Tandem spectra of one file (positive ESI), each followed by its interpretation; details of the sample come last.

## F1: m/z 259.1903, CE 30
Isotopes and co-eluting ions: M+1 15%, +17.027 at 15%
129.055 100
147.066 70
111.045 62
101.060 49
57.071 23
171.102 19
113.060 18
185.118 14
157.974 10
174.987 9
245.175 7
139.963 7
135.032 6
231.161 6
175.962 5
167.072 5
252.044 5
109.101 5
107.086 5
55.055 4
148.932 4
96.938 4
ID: [M+H]+ of C14H26O4; best candidate, uncertain: dibutyladipate, CCCCOC(=O)CCCCC(=O)OCCCC. Estimated probability 0.54. Observed at 51.6 min.
Peak formulas, by exact mass: 55.055: C4H7+ | 57.071: C4H9+ | 101.060: C5H9O2+ loss of C9H18O2 | 107.086: C8H11+ loss of C6H16O4 | 109.101: C8H13+ loss of C6H14O4 | 111.045: C6H7O2+ loss of C8H20O2 | 113.060: C6H9O2+ loss of C8H18O2 | 129.055: C6H9O3+ loss of C8H18O | 147.066: C6H11O4+ loss of C8H16 | 171.102: C9H15O3+ loss of C5H12O | 185.118: C10H17O3+ loss of C4H10O | 245.175: C13H25O4+ loss of CH2
Chance of each structure for C14H26O4 [M+H]+: dibutyladipate, CCCCOC(=O)CCCCC(=O)OCCCC: 0.54 | Diisobutyl adipate, CC(C)COC(=O)CCCCC(=O)OCC(C)C: 0.19 | not listed: 0.27

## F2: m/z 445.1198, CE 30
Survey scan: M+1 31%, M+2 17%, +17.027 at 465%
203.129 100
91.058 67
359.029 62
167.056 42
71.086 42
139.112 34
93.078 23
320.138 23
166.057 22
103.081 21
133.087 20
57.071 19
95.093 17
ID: Likely magnesium adduct ion: MgC18H24NO9Na+. Estimated probability 0.61. Observed at 53.8 min.

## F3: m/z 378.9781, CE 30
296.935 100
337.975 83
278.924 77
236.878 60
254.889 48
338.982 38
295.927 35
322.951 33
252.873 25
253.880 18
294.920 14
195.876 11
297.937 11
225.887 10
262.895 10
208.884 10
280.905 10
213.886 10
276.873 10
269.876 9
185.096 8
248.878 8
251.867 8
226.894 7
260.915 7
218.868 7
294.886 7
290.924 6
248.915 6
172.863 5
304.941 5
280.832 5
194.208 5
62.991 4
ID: Likely inorganic or metal-containing ion. Estimated probability 0.80. The spectrum may be mixed. Observed at 54.1 min.

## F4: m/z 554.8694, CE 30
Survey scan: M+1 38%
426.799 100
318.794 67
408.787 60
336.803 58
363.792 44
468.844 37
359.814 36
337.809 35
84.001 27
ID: Likely inorganic or metal-containing ion. Estimated probability 0.80. Observed at 54.4 min.

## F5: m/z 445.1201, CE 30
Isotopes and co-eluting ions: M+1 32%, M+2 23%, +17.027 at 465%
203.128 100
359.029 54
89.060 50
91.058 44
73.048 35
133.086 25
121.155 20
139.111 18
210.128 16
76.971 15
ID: Likely magnesium adduct ion: MgC18H21N4O8+. Estimated probability 0.55. Observed at 51.9 min.

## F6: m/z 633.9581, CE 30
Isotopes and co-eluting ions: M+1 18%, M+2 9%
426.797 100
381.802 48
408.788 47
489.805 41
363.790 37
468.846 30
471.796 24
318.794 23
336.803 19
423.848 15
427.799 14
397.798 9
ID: Likely inorganic or metal-containing ion. Estimated probability 0.80. Observed at 51.3 min.

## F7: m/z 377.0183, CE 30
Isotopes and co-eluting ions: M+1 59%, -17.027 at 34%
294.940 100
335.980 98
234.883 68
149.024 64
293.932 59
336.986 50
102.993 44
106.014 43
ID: Likely inorganic or metal-containing ion. Estimated probability 0.80. Observed at 54.2 min.

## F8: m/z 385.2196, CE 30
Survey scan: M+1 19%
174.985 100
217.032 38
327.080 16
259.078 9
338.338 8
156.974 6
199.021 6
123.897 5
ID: Ranked ion formulas (unconfirmed): C24H33O2S+, score 0.63; C18H34NaO7+, score 0.37. Assuming C24H33O2S+: fragment formulas: 217.032 C12H9O2S+, 199.021 C12H7OS+. Observed at 51.7 min.

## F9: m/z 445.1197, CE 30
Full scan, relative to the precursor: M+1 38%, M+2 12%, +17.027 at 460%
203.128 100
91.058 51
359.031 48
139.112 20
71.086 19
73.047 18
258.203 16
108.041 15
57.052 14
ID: Likely magnesium adduct ion: MgC18H24NO9Na+. Estimated probability 0.61. Observed at 54.2 min.

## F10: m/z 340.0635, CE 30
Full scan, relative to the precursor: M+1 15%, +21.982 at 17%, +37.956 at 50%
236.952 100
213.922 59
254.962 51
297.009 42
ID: Likely inorganic or metal-containing ion. Estimated probability 0.80. Observed at 51.3 min.

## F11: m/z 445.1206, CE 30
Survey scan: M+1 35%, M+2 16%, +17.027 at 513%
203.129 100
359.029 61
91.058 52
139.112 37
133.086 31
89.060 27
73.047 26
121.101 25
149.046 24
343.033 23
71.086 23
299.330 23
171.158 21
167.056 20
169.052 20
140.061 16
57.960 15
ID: Likely magnesium adduct ion: MgC18H24NO9Na+. Estimated probability 0.61. Observed at 52.5 min.

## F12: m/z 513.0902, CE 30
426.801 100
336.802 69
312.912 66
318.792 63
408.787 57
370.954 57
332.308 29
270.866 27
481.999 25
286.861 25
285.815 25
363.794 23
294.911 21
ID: Likely inorganic or metal-containing ion. Estimated probability 0.80. The spectrum may be mixed. Observed at 55.0 min.

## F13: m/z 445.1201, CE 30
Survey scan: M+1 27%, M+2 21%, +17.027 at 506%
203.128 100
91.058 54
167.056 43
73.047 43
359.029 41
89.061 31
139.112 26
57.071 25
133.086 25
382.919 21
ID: Likely magnesium adduct ion: MgC18H24NO9Na+. Estimated probability 0.61. Observed at 51.6 min.

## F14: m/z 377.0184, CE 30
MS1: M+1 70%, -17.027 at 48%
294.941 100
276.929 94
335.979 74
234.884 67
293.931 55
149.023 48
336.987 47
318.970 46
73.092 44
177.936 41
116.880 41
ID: Likely inorganic or metal-containing ion. Estimated probability 0.80. Observed at 55.0 min.

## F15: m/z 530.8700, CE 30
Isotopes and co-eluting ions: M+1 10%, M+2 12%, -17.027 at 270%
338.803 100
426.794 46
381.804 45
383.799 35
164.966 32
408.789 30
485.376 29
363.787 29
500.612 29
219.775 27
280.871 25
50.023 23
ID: Likely inorganic or metal-containing ion. Estimated probability 0.65. Observed at 51.2 min.

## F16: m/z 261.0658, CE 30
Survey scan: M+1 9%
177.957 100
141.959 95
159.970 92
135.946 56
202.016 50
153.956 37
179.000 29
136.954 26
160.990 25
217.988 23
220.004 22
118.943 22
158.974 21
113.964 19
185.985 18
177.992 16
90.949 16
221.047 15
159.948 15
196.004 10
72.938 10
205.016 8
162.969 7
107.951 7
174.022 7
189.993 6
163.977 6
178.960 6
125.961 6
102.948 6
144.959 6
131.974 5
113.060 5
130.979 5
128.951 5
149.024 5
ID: Likely iron adduct ion: FeC9H19NO4+. Estimated probability 0.83. Observed at 54.4 min.

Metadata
Species named by the depositors: Reticulitermes speratus
MS platform: Q Exactive
Sample: tissue: Primary king midgut content; organism: Reticulitermes speratus; isolate: PKMC_MT548; sex: male
Repository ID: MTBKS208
